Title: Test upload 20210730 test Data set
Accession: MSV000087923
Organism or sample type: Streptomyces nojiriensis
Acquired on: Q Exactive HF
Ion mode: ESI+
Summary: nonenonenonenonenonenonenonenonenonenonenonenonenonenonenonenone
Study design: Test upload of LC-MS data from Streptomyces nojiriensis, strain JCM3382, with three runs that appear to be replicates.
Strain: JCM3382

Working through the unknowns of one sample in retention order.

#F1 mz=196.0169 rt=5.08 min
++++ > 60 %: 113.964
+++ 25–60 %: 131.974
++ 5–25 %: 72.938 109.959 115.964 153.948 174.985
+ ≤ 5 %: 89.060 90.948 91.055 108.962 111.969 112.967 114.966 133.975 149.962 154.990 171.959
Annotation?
Reads as inorganic or metal-containing ion. (p = 0.80)

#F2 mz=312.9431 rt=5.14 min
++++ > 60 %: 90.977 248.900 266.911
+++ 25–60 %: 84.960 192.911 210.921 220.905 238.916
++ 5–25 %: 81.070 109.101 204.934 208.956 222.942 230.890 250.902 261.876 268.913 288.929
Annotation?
Reads as inorganic or metal-containing ion. (p = 0.80)

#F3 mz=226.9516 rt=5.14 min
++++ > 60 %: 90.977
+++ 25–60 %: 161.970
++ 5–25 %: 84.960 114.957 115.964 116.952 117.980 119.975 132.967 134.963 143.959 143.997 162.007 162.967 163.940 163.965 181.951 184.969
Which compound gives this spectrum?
Reads as inorganic or metal-containing ion. (p = 0.65)

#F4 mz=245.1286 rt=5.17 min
++++ > 60 %: 70.066 [C4H8N+ (C10H9NO2 lost)] 120.081 [C8H10N+ (C6H7NO2 lost)] 245.128 [precursor]
++ 5–25 %: 90.977 98.061 [C5H8NO+ (C9H9NO lost)] 121.084 125.961 135.945 136.953 151.977 153.956 154.074 161.961 175.977 177.956 179.971 217.134 [C13H17N2O+ (CO lost)] 221.931
What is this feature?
Ion C14H17N2O2+, likely [M+H]+ of C14H16N2O2; structure open. Class: Carboxylic acids and derivatives. (p = 0.88).
Chance of each structure: cyclo(L-Phe-D-Pro), O=C1NC(Cc2ccccc2)C(=O)N2CCCC12 as [M+H]+, p=21%; Prolylyphenylalanine, O=C(O)C(Cc1ccccc1)NC(=O)C1CCCN1 as [M+H-H2O]+, p=4%; something else, p=75%

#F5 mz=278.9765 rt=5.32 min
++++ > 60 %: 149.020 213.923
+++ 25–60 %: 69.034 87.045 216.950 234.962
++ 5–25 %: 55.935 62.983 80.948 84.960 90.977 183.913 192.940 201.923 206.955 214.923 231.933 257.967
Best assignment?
Reads as inorganic or metal-containing ion. (p = 0.80)

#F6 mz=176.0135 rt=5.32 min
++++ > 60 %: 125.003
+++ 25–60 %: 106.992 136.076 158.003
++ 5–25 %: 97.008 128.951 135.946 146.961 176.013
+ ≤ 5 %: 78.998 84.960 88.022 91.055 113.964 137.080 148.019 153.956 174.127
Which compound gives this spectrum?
Losses from the precursor: H2O to 158.003.

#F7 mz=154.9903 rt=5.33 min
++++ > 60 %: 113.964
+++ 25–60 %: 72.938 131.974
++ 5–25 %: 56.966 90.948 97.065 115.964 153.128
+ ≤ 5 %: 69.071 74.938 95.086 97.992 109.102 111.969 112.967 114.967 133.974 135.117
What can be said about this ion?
Reads as inorganic or metal-containing ion. (p = 0.80)

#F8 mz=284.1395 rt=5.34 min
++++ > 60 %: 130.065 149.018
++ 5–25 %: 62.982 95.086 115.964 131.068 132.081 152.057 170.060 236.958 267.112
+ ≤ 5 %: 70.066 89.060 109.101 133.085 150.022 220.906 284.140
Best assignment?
Tentatively cyclo(L-Trp-L-Pro), O=C1NC(Cc2c[nH]c3ccccc23)C(=O)N2CCCC12 or a related isomer (C16H17N3O2, [M+H]+).
